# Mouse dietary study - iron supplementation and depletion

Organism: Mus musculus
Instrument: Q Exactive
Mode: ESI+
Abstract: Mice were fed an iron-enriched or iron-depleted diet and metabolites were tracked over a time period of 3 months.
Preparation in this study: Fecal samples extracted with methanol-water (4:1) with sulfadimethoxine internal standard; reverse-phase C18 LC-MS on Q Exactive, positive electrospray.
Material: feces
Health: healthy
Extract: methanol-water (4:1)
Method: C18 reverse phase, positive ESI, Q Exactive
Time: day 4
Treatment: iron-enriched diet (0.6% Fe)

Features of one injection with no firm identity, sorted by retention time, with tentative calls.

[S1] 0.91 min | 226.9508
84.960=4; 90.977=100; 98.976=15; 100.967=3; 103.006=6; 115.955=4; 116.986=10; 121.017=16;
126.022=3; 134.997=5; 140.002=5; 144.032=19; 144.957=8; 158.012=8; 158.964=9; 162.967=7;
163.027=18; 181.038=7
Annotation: Reads as salt cluster ion (C3HO4F3Na3+). This scan alone may not settle the call.

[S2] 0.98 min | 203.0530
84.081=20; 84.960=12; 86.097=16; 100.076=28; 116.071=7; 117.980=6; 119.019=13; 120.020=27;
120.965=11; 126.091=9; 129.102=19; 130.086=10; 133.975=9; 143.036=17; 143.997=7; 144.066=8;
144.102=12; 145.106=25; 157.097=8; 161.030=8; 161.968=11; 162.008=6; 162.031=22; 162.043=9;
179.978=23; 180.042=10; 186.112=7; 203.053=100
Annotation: Unassigned.

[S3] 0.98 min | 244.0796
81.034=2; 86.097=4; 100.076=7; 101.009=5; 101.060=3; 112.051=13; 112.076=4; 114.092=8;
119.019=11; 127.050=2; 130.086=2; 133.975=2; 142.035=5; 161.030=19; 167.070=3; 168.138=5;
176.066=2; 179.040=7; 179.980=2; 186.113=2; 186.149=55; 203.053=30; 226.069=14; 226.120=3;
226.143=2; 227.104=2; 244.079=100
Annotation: Ion C8H15NNaO6+, likely [M+Na]+ of C8H15NO6; structure open. Likely class: Organooxygen compounds. This scan alone may not settle the call.
Assigned peaks: m/z 86.097 C5H12N+ (C3H3NaO6 lost) | m/z 100.076 C5H10NO+ (C3H5NaO5 lost) | m/z 101.060 C5H9O2+ (C3H6NNaO4 lost) | m/z 112.076 C6H10NO+ (C2H5NaO5 lost) | m/z 114.092 C6H12NO+ (C2H3NaO5 lost) | m/z 142.035 C2H8NO6+ (C6H7Na lost) | m/z 203.053 C6H12NaO6+ (C2H3N lost) | m/z 226.069 C8H13NNaO5+ (H2O lost) | m/z 244.079 C8H15NNaO6+ (precursor)
Possible structures for C8H15NO6 [M+Na]+ (probability): N-Acetyl-D-Mannosamine, CC(=O)NC(C=O)C(O)C(O)C(O)CO (18%) | N-acetylglucosamine, CC(=O)NC1C(O)OC(CO)C(O)C1O (4%) | something else (78%)
